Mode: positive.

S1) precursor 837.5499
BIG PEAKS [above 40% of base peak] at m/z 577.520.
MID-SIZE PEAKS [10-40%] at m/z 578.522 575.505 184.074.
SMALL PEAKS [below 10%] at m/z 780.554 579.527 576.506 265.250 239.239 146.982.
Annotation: Ion C43H82O13P+, likely [M+H]+ of C43H81O13P; structure open. Likely class: Glycerophospholipids. This scan alone may not settle the call. Estimated probability 0.87. Elutes at 9.1 min.
Peaks:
575.505 C37H67O4+
577.520 C37H69O4+

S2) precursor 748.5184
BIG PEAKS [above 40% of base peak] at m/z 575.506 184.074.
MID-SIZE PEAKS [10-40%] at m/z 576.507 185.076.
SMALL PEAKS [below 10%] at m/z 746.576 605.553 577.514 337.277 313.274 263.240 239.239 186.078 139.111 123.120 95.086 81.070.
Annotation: Unknown. Elutes at 7.8 min.

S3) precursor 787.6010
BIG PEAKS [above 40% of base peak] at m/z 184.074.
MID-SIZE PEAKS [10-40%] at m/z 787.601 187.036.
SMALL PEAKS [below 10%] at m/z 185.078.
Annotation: Best ion formula, uncertain: C44H85NO8P+. The selected precursor is its M+1 isotope peak. Estimated probability 0.72. Elutes at 11.8 min.

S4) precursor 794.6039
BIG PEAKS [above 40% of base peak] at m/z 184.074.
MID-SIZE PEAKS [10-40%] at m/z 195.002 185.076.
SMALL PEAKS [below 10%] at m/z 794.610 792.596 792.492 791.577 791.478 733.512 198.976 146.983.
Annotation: Ion C46H85NO7P+, likely [M+H]+ of C46H84NO7P; structure open. Likely class: Glycerophospholipids. This scan alone may not settle the call. Estimated probability 0.87. Elutes at 10.7 min.

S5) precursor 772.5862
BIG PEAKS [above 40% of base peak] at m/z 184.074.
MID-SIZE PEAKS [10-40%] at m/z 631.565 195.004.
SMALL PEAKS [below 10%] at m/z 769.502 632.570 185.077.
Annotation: Best ion formula, uncertain: C43H83NO8P+. Estimated probability 0.67. Elutes at 10.1 min.
Peaks:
631.565 C41H75O4+

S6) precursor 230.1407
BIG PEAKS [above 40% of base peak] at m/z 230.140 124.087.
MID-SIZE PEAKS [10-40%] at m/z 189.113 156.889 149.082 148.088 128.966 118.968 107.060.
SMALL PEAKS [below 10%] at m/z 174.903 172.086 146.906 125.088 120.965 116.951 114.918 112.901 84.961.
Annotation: Best ion formula, uncertain: C12H16N5+. This scan alone may not settle the call. Estimated probability 0.87. Elutes at 13.3 min.
Peaks:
107.060 C6H7N2+
124.087 C6H10N3+
149.082 C7H9N4+ loss of C5H7N
172.086 C10H10N3+ loss of C2H6N2
189.113 C10H13N4+ loss of C2H3N
230.140 C12H16N5+ (precursor)

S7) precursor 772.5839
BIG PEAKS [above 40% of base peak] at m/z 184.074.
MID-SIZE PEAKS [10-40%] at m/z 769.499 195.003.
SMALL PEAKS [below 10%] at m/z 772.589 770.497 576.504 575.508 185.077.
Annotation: Best ion formula, uncertain: C43H83NO8P+. Estimated probability 0.67. Elutes at 8.7 min.

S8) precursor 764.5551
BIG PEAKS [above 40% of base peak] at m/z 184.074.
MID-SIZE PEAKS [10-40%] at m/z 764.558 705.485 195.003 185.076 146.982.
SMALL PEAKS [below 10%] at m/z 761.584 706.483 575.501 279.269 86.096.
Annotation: Best ion formula, uncertain: C42H80NNaO7P+. Estimated probability 0.64. Elutes at 8.4 min.
Peaks:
146.982 C2H5NaO4P+
195.003 C3H9NaO6P+
705.485 C39H71NaO7P+ loss of C3H9N
764.558 C42H80NNaO7P+ (precursor)

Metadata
Instrument: maXis
Sample: a blank or control run
Study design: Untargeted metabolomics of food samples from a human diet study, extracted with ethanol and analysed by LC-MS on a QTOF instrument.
Method: C18 RP-UPLC, Bruker maXis Impact QTOF
Extract: ethanol
Material: food
Title: ONR - Human Diet - QTOF
Repository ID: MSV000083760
